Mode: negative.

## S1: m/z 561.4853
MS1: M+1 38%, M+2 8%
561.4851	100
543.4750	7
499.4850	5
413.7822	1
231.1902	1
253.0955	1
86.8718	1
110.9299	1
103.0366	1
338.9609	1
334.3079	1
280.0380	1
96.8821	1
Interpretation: The ion is C36H65O4-. This scan alone may not settle the call. Elutes at 10.0 min. Energy setting: 25.
Possible structures for C36H66O4 [M-H]- (probability): CCCCCCCCC1C(CCCCCC)C=CC(CCCCCCCC(=O)O)C1CCCCCCCC(=O)O 0.09; CCCCCCCCC1C(CCCCCCCC(=O)O)C=CC(CCCCCC)C1CCCCCCCC(=O)O 0.03; CCCCCCCC1C(CCCCC)C=CC(CCCCCCCCC(=O)O)C1CCCCCCCCC(=O)O 0.03; not listed 0.85
Annotated peaks: 499.4850 C35H63O-; 543.4750 C36H63O3-; 561.4851 C36H65O4- (precursor)

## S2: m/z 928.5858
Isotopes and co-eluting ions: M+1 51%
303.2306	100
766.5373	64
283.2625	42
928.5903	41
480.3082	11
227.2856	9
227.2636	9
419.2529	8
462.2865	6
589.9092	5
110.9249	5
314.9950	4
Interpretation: Tentatively CCCCCC=CCC=CCC=CCC=CCCCC(=O)OC(COC(=O)CCCCCCCCCCCCCCCCC)COP(=O)(O)OCCNCC1(O)OCC(O)C(O)C1O or a related isomer (C49H88NO13P, [M-H]-). Likely class: Glycerophospholipids. Elutes at 10.2 min. Energy setting: 25.
Possible structures for C49H88NO13P [M-H]- (probability): CCCCCC=CCC=CCC=CCC=CCCCC(=O)OC(COC(=O)CCCCCCCCCCCCCCCCC)COP(=O)(O)OCCNCC1(O)OCC(O)C(O)C1O 0.56; not listed 0.44
Annotated peaks: 283.2625 C18H35O2-; 303.2306 C20H31O2-; 419.2529 C21H40O6P-; 480.3082 C30H42NO4-; 928.5903 C49H87NO13P- (precursor)

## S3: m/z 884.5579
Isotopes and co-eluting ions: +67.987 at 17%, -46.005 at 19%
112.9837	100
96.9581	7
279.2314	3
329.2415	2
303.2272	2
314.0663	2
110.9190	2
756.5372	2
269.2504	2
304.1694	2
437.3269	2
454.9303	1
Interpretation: The ion is C45H84NNaO12P-. This ion alone may not settle the call. Much of the strong signal is not assigned to this ion. Elutes at 9.8 min. Energy setting: 25.

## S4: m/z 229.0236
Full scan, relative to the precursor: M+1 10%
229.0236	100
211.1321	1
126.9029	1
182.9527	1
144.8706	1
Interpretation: Reads as inorganic or metal-containing ion. This scan alone may not settle the call. Elutes at 9.7 min. Energy setting: 25.

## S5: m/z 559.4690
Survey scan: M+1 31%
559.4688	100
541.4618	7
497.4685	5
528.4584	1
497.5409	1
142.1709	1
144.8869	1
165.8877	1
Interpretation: The ion is C36H63O4-. This scan alone may not settle the call. Elutes at 9.8 min. Energy setting: 25.

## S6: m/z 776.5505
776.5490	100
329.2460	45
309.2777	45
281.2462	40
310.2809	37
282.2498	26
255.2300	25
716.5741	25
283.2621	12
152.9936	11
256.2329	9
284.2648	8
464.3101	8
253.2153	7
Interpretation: Tentative composition C42H80O10P-. Elutes at 10.3 min. Energy setting: 25.

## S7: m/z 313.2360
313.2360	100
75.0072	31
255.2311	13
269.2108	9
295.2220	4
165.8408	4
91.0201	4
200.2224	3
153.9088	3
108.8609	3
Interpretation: Likely formula C18H34O4 ([M-H]-, ion C18H33O4-). Elutes at 9.9 min. Energy setting: 25.

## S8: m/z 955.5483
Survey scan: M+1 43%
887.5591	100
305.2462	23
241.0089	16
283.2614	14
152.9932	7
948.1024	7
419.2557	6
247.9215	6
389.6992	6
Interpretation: Tentative composition C48H85NaO15P-. This ion alone may not settle the call. Elutes at 9.9 min. Energy setting: 25.
Annotated peaks: 152.9932 CH7NaO5P-; 283.2614 C18H35O2-; 305.2462 C20H33O2-; 419.2557 C28H35O3-

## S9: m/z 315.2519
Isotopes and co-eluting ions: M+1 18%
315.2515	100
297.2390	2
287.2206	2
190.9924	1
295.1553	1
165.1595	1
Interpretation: Likely formula C18H36O4 ([M-H]-, ion C18H35O4-). Elutes at 9.7 min. Energy setting: 25.

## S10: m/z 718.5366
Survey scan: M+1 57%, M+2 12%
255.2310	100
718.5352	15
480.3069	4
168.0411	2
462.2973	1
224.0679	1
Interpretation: Likely the lipid PE 34:0 (C39H78NO8P, [M-H]-). Elutes at 10.0 min. Energy setting: 25.
Annotated peaks: 255.2310 C16H31O2-; 718.5352 C39H77NO8P- (precursor)

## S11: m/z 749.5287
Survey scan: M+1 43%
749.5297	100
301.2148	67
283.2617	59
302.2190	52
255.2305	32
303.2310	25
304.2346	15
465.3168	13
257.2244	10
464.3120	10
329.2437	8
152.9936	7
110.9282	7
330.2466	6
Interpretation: Likely the lipid PE O-38:6 (C43H76NO7P, [M-H]-). The selected precursor is its M+1 isotope peak. Elutes at 10.3 min. Energy setting: 25.

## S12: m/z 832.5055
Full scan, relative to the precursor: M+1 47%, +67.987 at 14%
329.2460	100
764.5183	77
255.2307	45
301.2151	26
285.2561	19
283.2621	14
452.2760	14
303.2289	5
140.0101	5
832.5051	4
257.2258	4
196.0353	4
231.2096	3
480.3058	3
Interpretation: Likely the lipid PE 38:5 (C43H76NO8P, [M-H+HCOONa]-). This ion alone may not settle the call. Elutes at 9.8 min. Energy setting: 25.
Annotated peaks: 255.2307 C16H31O2-; 257.2258 C19H29-; 283.2621 C18H35O2-; 285.2561 C21H33-; 301.2151 C20H29O2-; 303.2289 C18H32NaO2-; 329.2460 C22H33O2-; 764.5183 C43H75NO8P-; 832.5051 C44H76NNaO10P- (precursor)

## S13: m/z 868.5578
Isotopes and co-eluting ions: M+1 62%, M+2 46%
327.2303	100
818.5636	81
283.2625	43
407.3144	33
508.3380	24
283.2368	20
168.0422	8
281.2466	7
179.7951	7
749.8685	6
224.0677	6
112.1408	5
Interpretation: Likely the lipid PC 40:6 (C48H84NO8P, [M+Cl]-). Elutes at 9.9 min. Energy setting: 25.
Annotated peaks: 281.2466 C18H33O2-; 283.2625 C18H35O2-; 327.2303 C22H31O2-; 407.3144 C25H43O4-

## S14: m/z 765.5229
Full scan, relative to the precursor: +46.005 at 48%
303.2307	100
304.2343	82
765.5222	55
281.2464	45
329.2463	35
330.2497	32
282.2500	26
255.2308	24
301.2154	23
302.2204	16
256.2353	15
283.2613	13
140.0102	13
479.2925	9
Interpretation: [M-H]- of PE 38:5, C43H76NO8P. The selected precursor is its M+1 isotope peak. Elutes at 10.0 min. Energy setting: 25.

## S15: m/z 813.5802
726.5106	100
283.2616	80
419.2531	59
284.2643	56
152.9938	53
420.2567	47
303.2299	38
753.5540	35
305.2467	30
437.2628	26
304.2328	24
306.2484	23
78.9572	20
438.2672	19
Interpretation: The ion is C45H83NO9P-. The selected precursor is its M+1 isotope peak. The spectrum may be mixed. Elutes at 9.8 min. Energy setting: 25.

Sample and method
Instrument: Thermo Q Exactive Plus Orbitrap
Sample: method: negative mode, reversed phase C18; run type: pooled QC; chromatography: Reversed phase; ACQUITY UPLC CSH C18 (100 x 2.1mm,1.7um); material: Liver
Study: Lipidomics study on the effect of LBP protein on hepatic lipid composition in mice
